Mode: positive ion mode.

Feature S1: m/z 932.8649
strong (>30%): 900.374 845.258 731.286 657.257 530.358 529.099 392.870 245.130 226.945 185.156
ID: Ion formula probably C59H114NO6+. tR 507 s.

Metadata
Species: Cyanobacteria
MS platform: maXis
Preparation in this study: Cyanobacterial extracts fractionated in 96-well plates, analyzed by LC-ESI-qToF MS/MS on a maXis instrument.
Method: LC-ESI-qToF MS/MS, maXis
Title: Cyanobacteria
